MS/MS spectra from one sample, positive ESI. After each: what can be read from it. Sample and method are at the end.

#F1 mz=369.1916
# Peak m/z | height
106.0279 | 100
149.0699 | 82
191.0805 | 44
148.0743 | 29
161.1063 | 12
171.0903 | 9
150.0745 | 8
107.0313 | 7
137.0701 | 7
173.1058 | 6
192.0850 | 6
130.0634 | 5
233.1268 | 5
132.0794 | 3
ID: Fragments with one fitting formula: 137.0701 C7H9N2O+. Elutes at 163 s.

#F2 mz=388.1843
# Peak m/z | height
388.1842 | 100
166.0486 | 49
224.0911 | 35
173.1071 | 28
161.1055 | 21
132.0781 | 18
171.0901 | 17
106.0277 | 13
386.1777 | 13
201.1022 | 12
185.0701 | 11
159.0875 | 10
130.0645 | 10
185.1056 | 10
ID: Precursor loses C8H13NO5 to 185.1056. Elutes at 160 s.

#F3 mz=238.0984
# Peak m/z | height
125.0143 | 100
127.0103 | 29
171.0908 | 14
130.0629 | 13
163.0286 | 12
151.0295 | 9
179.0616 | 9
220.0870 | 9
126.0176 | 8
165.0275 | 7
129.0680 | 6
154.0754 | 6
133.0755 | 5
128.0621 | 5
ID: Ion formula probably C13H17ClNO+. Elutes at 168 s.

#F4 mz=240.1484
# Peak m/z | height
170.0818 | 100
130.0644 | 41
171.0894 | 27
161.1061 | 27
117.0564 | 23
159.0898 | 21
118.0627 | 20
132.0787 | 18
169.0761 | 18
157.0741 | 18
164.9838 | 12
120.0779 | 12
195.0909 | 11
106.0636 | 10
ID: Precursor loses C2H7N to 195.0909. Ion C15H18N3+, likely [M+H]+ of C15H17N3; structure open. Elutes at 164 s.

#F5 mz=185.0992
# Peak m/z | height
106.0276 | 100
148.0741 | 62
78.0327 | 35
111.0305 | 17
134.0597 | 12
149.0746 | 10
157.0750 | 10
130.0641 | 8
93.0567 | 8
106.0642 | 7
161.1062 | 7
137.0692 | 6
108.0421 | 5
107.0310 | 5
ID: Unknown. Elutes at 161 s.

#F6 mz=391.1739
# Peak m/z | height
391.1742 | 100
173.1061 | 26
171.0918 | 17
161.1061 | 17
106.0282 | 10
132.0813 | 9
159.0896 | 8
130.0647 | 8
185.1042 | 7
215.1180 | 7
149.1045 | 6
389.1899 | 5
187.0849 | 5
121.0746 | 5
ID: Fragments with one fitting formula: 121.0746 C7H9N2+. Elutes at 163 s.

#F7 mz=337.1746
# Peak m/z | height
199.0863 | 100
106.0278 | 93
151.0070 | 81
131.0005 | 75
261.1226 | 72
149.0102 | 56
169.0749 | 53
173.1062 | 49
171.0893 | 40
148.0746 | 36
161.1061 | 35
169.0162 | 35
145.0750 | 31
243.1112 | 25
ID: Fragments with one fitting formula: 145.0750 C9H9N2+. Elutes at 157 s.

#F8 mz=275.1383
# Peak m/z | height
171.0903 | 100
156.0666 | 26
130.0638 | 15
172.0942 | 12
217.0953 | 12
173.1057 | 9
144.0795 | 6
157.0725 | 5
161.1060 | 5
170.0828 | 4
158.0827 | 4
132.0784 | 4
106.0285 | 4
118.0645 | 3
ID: Candidate ion formulas, none certain: C15H19N2O3+ 0.20. Elutes at 160 s.

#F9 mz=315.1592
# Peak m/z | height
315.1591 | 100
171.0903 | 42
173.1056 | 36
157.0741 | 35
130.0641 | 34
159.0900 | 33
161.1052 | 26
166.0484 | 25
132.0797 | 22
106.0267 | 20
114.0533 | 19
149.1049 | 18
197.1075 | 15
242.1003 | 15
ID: Fragments with one fitting formula: 157.0741 C10H9N2+. Elutes at 168 s.

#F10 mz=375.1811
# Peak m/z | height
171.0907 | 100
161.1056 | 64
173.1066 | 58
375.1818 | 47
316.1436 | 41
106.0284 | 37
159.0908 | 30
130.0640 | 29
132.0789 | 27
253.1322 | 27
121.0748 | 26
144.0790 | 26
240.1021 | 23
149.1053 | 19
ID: Fragments with one fitting formula: 121.0748 C7H9N2+. Elutes at 162 s.

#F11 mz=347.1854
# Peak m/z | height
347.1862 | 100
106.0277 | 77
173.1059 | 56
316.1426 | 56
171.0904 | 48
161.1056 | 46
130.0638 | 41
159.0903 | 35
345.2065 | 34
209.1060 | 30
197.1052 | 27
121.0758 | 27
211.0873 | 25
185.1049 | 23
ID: Precursor loses CH5N to 316.1426. Elutes at 165 s.

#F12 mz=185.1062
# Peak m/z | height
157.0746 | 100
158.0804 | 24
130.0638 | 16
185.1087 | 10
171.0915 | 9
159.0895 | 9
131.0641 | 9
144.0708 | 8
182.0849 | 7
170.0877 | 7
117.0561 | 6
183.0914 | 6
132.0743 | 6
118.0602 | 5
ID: Precursor loses C2H4 to 157.0746. Ion formula probably C12H13N2+. This spectrum alone may not be enough to confirm it. Elutes at 155 s.
Candidates, with the chance of each: 2-phenyl-1,5,6,7-tetrahydropyrrolo[1,2-a]imidazol-4-ium, c1ccc(-c2c[n+]3c([nH]2)CCC3)cc1 as [M+H]+: 9%; 5-phenyl-2-prop-2-enyl-1H-imidazole, C=CCc1ncc(-c2ccccc2)[nH]1 as [M+H]+: 3%; not listed: 88%

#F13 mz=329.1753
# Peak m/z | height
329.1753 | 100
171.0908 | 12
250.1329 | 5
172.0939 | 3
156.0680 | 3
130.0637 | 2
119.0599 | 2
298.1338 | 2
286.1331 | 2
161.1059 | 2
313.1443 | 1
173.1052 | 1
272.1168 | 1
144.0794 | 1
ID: Reads as calcium adduct ion (CaC17H27N3O+). Elutes at 157 s.

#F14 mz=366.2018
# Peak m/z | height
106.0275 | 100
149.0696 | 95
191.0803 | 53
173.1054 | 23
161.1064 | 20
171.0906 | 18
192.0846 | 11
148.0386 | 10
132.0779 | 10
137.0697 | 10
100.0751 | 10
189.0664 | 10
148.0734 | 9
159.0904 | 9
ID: Fragments with one fitting formula: 137.0697 C7H9N2O+, 100.0751 C5H10NO+. Elutes at 160 s.

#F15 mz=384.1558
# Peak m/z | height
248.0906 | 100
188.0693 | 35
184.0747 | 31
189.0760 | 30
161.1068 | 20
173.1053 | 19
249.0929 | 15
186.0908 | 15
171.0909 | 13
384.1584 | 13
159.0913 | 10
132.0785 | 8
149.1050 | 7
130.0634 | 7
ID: No annotation. Elutes at 169 s.

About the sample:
Organism: Mus musculus
Acquired on: maXis
Study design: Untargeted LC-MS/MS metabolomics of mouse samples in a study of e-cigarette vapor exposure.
Preparation in this study: Standard methanol extraction; Bruker maXis Impact, C18 reversed-phase UHPLC, positive-mode LC-MS/MS, 12 min gradient, 5 uL injection.
Extract: methanol
Method: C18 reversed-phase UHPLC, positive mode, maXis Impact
Dataset: SEED - - E-cig
MassIVE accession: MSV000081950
